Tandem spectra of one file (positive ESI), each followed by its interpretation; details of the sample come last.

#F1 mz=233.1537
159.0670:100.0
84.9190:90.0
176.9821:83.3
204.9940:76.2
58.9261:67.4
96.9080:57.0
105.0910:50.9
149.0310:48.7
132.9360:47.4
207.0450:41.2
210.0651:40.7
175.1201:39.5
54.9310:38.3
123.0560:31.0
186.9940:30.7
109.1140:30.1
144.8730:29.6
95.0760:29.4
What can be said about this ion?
No formula scored well. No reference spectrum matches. Retention time: 5.2 min.

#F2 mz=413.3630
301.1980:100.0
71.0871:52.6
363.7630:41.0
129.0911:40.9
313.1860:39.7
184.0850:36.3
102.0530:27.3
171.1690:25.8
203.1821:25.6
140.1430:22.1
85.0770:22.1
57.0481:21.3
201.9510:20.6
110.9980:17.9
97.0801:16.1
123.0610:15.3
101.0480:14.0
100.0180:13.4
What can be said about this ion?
No formula scored well. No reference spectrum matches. Retention time: 5.2 min.

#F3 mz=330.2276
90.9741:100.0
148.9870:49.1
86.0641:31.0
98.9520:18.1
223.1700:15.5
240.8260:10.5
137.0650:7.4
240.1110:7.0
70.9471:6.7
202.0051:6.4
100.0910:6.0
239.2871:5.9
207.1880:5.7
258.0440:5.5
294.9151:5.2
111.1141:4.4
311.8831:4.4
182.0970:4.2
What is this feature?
Best ion formula, uncertain: C17H32NO5+. Much of the strong signal is not assigned to this ion. Retention time: 5.2 min.

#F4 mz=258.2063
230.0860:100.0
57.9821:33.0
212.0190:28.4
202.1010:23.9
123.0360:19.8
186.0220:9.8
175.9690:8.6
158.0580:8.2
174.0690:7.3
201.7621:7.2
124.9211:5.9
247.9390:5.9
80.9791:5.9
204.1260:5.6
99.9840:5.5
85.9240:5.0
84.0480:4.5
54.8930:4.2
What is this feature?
Best ion formula, uncertain: C14H28NO3+. Much of the strong signal is not assigned to this ion. Retention time: 5.2 min.

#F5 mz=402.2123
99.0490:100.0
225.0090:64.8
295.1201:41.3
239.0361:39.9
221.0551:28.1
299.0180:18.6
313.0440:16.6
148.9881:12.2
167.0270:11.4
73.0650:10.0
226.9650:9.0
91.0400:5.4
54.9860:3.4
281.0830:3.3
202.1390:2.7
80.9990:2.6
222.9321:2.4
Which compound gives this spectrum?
Likely siloxane background ion. This scan alone may not settle the call. Estimated probability 0.93. Retention time: 5.2 min.

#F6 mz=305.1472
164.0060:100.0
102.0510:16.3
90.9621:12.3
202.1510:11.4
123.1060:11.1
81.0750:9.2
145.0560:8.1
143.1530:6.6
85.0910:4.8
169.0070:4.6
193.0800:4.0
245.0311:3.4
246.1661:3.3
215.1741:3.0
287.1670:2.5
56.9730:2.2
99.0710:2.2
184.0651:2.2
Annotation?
Ion formula C14H22N2NaO4+; adduct and structure open. This scan alone may not settle the call. Much of the strong signal is not assigned to this ion. Retention time: 5.2 min.

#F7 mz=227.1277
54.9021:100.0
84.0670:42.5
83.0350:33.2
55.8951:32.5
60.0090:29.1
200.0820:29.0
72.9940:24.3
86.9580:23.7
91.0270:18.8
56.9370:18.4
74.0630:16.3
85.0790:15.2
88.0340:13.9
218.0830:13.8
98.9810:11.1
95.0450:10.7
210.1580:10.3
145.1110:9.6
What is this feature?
Ion formula C12H19O4+; adduct and structure open. This scan alone may not settle the call. Much of the strong signal is not assigned to this ion. Retention time: 5.2 min.

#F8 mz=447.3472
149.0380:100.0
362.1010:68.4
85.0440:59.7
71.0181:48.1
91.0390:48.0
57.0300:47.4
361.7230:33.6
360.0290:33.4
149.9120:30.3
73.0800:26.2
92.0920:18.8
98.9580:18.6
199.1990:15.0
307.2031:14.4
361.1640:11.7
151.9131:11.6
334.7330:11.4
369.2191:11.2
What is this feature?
Best ion formula, uncertain: C28H47O4+. Much of the strong signal is not assigned to this ion. Retention time: 5.2 min.

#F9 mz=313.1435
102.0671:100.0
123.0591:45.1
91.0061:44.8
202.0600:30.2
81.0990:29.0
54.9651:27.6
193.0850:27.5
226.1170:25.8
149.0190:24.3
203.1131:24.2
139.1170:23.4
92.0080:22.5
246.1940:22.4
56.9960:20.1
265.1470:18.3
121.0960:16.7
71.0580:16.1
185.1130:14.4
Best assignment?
Best ion formula, uncertain: C19H21O4+. Much of the strong signal is not assigned to this ion. Retention time: 5.2 min.

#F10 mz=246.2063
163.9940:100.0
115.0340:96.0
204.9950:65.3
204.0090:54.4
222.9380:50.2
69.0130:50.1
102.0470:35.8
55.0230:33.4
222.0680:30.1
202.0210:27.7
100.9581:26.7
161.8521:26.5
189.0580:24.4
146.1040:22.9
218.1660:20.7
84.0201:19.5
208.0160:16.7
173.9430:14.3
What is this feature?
Best ion formula, uncertain: C13H28NO3+. Much of the strong signal is not assigned to this ion. Retention time: 5.2 min.

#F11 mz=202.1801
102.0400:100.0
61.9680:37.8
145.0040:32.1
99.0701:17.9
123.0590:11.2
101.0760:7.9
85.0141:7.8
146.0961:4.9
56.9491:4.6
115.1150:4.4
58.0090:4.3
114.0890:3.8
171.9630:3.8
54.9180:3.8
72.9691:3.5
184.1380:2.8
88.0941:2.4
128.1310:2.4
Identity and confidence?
Best ion formula, uncertain: C11H24NO2+. Retention time: 5.3 min.

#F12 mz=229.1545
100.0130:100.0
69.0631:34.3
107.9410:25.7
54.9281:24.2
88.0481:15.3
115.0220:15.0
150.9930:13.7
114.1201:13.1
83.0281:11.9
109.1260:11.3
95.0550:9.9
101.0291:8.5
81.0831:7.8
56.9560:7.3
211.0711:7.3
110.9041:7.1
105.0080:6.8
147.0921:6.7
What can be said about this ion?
Best ion formula, uncertain: C11H21N2O3+. This scan alone may not settle the call. Much of the strong signal is not assigned to this ion. Retention time: 5.3 min.

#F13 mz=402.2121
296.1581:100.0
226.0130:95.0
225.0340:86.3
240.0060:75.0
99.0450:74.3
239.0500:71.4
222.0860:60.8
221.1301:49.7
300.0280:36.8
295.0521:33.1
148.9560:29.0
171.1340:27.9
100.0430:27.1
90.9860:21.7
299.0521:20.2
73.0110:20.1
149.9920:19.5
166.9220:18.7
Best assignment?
Likely siloxane background ion. This scan alone may not settle the call. Estimated probability 0.93. Retention time: 5.3 min.

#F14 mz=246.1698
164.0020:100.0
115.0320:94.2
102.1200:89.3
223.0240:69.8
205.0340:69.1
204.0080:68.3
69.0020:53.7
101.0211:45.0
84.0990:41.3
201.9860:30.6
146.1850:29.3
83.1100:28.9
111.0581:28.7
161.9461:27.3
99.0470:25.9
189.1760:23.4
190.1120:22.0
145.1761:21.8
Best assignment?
Best ion formula, uncertain: C12H24NO4+. Much of the strong signal is not assigned to this ion. Retention time: 5.3 min.

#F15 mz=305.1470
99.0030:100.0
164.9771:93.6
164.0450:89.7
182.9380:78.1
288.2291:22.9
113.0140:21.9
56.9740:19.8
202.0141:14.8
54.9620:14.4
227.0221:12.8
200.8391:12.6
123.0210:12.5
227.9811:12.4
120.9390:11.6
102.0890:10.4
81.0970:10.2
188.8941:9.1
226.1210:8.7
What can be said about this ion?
Ion formula C14H22N2NaO4+; adduct and structure open. This scan alone may not settle the call. Much of the strong signal is not assigned to this ion. Retention time: 5.3 min.

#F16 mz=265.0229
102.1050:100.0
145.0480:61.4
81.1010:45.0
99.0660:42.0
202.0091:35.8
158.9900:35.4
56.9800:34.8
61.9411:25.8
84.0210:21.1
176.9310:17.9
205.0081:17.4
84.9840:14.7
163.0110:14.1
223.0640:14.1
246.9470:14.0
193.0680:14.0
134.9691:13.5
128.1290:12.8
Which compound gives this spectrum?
No formula scored well. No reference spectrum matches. Retention time: 5.3 min.

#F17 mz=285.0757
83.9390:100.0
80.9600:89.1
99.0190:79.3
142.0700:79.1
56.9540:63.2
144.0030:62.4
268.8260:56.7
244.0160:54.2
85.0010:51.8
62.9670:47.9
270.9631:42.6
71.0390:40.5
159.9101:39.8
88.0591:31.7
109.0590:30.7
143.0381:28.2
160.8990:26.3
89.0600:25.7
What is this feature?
No formula scored well. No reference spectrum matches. Retention time: 5.3 min.

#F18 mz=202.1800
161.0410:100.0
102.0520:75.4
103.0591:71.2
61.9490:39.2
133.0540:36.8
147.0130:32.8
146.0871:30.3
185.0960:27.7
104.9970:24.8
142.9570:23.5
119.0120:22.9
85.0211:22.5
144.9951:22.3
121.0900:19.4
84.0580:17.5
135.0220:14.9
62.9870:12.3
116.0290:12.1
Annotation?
Best ion formula, uncertain: C11H24NO2+. Much of the strong signal is not assigned to this ion. Retention time: 5.3 min.

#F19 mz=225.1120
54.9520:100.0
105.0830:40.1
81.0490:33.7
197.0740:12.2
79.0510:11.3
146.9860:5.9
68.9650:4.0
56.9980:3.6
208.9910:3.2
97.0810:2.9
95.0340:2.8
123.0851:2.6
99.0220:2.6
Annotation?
Ion formula C12H17O4+; adduct and structure open. This scan alone may not settle the call. Much of the strong signal is not assigned to this ion. Retention time: 5.3 min.

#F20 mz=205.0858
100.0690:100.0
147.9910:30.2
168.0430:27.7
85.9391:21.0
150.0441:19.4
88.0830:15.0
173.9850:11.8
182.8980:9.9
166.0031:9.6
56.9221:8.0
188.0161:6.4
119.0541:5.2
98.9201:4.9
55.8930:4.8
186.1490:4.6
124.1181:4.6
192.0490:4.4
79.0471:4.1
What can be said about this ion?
Best ion formula, uncertain: C12H13O3+. Much of the strong signal is not assigned to this ion. Retention time: 5.3 min.

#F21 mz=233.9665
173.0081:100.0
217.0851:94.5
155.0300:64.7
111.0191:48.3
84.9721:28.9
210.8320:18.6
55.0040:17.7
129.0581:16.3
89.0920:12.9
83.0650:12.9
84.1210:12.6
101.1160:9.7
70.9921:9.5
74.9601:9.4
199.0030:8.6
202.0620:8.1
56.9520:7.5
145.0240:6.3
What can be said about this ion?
No formula scored well. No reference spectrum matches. Retention time: 5.3 min.

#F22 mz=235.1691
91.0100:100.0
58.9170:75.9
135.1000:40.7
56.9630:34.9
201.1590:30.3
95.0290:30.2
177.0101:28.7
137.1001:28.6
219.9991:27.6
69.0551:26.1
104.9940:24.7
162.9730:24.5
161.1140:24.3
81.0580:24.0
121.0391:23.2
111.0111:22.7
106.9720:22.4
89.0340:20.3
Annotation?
Best ion formula, uncertain: C15H23O2+. Much of the strong signal is not assigned to this ion. Retention time: 5.3 min.

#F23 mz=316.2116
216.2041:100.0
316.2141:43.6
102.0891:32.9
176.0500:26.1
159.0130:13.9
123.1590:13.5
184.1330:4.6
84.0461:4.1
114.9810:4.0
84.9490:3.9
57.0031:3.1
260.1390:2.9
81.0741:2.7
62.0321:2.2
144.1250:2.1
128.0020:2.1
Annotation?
Ion formula C16H30NO5+; adduct and structure open. This scan alone may not settle the call. Much of the strong signal is not assigned to this ion. Retention time: 5.3 min.

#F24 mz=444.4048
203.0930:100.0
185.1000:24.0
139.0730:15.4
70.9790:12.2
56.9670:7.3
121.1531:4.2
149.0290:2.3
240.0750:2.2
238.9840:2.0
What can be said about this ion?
Ion formula C26H54NO4+; adduct and structure open. This scan alone may not settle the call. Retention time: 5.3 min.

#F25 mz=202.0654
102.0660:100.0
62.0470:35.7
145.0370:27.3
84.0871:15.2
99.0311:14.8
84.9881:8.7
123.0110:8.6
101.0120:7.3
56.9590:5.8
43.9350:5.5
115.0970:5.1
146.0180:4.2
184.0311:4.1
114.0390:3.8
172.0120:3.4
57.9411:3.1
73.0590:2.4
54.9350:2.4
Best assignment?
No formula scored well. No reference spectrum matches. Retention time: 5.3 min.

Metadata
Organism: Homo sapiens
Mass spectrometer: Orbitrap Eclipse
Study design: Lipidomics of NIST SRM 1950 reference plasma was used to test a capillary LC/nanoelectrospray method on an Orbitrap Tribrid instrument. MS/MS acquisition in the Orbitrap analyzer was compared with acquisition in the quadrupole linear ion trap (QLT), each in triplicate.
Run details: material: plasma (NIST SRM 1950 reference material); method: MS/MS in quadrupole linear ion trap
Dataset: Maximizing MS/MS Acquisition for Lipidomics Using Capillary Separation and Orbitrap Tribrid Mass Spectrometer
Tags: lipidomics, nanoLC, tribrid instrument
Repository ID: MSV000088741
